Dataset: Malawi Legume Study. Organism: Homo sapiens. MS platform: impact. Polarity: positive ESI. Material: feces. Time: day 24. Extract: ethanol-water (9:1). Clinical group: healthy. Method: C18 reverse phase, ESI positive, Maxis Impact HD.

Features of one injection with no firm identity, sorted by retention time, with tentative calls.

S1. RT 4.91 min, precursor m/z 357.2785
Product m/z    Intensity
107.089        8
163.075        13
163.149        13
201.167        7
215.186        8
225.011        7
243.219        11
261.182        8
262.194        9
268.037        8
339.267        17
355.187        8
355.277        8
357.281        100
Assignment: The ion is C24H37O2+.

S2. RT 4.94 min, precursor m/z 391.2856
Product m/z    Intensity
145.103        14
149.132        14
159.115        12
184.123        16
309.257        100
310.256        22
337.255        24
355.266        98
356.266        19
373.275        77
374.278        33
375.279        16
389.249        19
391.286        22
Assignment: The ion is C24H39O4+. Class: Steroids and steroid derivatives. This scan alone may not settle the call.
Peak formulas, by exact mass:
149.132 C11H17+
309.257 C23H33+
337.255 C24H33O+
355.266 C24H35O2+
373.275 C24H37O3+
391.286 C24H39O4+ precursor

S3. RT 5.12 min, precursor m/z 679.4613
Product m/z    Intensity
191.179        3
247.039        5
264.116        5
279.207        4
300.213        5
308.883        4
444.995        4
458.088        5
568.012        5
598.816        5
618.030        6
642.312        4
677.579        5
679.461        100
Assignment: Tentative composition C33H68NaO12+. This ion alone may not settle the call.

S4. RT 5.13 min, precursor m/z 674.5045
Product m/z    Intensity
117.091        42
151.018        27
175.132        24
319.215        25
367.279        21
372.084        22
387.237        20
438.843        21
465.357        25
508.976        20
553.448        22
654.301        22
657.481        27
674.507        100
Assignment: Tentative composition C33H72NO12+. This scan alone may not settle the call. Much of the strong signal is not assigned to this ion.

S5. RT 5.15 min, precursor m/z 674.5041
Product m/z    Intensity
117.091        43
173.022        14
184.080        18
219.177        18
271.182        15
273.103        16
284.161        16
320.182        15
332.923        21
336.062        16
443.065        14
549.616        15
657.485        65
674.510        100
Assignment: Tentative composition C33H72NO12+. This scan alone may not settle the call.

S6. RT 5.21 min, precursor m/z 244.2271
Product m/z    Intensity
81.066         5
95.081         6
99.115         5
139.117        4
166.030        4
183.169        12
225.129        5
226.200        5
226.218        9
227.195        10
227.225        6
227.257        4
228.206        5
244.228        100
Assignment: The ion is C14H30NO2+.

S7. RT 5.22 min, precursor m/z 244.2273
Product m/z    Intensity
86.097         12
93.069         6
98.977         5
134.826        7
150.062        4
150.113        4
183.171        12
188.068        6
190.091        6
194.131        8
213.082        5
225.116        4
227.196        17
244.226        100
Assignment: Ion C14H30NO2+, likely [M+H]+ of C14H29NO2; structure open.

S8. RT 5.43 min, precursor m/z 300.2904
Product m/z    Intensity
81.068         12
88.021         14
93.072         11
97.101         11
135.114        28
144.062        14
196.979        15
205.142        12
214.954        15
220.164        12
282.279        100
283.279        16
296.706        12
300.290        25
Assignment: The ion is C18H38NO2+. Much of the strong signal is not assigned to this ion.

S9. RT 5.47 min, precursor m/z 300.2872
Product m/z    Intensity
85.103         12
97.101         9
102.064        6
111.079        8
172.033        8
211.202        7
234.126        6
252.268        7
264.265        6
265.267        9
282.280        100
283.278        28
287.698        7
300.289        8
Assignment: Ion C18H38NO2+, likely [M+H]+ of C18H37NO2; structure open. This scan alone may not settle the call.
Peak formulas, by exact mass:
97.101 C7H13+
111.079 C7H11O+
252.268 C17H34N+
282.280 C18H36NO+
300.289 C18H38NO2+ precursor

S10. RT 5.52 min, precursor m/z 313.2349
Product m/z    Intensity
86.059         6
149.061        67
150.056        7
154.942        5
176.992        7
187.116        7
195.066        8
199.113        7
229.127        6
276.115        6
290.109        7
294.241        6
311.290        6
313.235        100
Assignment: Tentative composition C18H33O4+. This scan alone may not settle the call.
Peak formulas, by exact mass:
149.061 C9H9O2+
313.235 C18H33O4+ precursor

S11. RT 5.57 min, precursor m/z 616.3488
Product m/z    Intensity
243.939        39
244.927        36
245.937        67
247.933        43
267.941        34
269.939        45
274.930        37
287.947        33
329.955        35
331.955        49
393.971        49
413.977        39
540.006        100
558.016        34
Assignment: Tentative composition C27H55NO12P+. This scan alone may not settle the call. Much of the strong signal is not assigned to this ion.

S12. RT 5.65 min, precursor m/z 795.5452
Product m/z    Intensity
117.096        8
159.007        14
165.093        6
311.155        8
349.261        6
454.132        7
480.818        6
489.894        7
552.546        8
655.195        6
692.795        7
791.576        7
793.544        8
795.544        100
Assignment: Tentative composition C39H80NaO14+. This ion alone may not settle the call.

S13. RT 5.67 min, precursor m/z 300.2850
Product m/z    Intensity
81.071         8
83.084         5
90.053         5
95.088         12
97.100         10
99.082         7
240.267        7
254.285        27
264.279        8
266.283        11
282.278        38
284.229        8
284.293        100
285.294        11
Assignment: By mass alone: 97.100 C7H13+, 81.071 C6H9+. No formula scored well. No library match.

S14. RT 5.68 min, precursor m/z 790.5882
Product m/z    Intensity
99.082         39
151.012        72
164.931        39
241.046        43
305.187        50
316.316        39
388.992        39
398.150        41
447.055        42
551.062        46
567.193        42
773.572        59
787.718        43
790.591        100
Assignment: Tentative composition C39H84NO14+. This ion alone may not settle the call. Much of the strong signal is not assigned to this ion.

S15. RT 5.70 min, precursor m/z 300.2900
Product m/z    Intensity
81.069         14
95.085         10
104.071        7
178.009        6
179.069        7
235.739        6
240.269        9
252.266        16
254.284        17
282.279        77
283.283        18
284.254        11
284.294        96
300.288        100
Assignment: Ion C18H38NO2+, likely [M+H]+ of C18H37NO2; structure open.

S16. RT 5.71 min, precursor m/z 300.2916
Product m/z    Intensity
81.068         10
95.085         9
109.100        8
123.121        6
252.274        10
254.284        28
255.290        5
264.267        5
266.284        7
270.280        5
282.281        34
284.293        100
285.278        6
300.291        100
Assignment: Ion C18H38NO2+, likely [M+H]+ of C18H37NO2; structure open.

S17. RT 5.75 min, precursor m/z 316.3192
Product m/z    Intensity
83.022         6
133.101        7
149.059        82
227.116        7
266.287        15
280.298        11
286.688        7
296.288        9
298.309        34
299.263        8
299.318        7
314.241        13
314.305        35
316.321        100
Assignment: The ion is C19H42NO2+. This scan alone may not settle the call.

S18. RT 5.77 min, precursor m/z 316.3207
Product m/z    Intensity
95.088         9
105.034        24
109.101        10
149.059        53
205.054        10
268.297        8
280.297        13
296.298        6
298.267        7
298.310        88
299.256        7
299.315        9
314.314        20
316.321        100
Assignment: The ion is C19H42NO2+.

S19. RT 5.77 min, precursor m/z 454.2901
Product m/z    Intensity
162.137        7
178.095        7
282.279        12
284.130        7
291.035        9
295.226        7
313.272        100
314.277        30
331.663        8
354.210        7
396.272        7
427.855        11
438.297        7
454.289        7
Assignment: Tentatively the lipid LPE 16:0 (C21H44NO7P, [M+H]+).
Peak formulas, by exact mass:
282.279 C18H36NO+
295.226 C18H31O3+
313.272 C19H37O3+
454.289 C21H45NO7P+ precursor

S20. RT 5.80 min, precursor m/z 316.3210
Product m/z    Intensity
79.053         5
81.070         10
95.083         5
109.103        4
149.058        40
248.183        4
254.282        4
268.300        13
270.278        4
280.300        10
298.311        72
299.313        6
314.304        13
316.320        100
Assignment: Ion C19H42NO2+, likely [M+H]+ of C19H41NO2; structure open.
Peak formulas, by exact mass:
79.053 C6H7+
81.070 C6H9+
254.282 C17H36N+
268.300 C18H38N+
270.278 C17H36NO+
280.300 C19H38N+
298.311 C19H40NO+
316.320 C19H42NO2+ precursor

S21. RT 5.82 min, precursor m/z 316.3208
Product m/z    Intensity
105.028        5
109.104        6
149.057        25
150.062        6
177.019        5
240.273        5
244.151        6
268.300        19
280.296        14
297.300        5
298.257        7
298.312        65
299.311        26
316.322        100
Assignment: Ion C19H42NO2+, likely [M+H]+ of C19H41NO2; structure open.
Peak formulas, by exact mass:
268.300 C18H38N+
298.312 C19H40NO+
316.322 C19H42NO2+ precursor

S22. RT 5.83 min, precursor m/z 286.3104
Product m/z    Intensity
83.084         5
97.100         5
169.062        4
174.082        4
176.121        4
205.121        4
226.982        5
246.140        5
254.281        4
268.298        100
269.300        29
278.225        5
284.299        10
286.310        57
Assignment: Tentatively the lipid SPB 18:0;O (C18H39NO, [M+H]+). This scan alone may not settle the call.
Peak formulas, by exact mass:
83.084 C6H11+
97.100 C7H13+
268.298 C18H38N+
286.310 C18H40NO+ precursor

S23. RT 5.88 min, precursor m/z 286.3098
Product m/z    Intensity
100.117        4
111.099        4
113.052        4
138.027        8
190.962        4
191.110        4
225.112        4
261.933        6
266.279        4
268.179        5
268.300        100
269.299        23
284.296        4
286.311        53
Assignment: Tentatively the lipid SPB 18:0;O (C18H39NO, [M+H]+). This scan alone may not settle the call.
Peak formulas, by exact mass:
268.300 C18H38N+
286.311 C18H40NO+ precursor

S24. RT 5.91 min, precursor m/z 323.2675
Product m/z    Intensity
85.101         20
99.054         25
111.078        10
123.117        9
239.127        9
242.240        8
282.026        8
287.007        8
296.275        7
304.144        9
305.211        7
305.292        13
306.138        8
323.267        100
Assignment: By mass alone: 123.117 C9H15+, 85.101 C6H13+. No formula scored well. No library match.

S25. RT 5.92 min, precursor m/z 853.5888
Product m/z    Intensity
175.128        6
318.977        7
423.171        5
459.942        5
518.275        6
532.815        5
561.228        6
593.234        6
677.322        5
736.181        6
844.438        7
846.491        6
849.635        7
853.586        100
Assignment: The ion is C42H86NaO15+. This ion alone may not settle the call.

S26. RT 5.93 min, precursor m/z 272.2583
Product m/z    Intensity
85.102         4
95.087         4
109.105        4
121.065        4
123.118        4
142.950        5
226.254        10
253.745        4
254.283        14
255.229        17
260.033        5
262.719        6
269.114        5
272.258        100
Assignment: Ion C16H34NO2+, likely [M+H]+ of C16H33NO2; structure open.

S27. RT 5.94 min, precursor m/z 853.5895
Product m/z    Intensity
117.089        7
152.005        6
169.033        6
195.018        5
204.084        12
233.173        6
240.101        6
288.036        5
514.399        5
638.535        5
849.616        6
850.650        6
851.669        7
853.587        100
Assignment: The ion is C42H86NaO15+. This ion alone may not settle the call.

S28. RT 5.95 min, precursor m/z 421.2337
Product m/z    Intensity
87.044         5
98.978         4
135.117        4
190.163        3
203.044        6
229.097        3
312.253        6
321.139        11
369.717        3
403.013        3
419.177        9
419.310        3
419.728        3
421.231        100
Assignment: By mass alone: 135.117 C10H15+, 87.044 C4H7O2+. No formula scored well. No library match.

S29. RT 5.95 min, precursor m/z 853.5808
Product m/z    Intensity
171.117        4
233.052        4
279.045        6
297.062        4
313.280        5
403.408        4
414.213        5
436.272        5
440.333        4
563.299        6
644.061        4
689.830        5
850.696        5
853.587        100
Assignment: Tentative composition C42H86NaO15+. This ion alone may not settle the call.
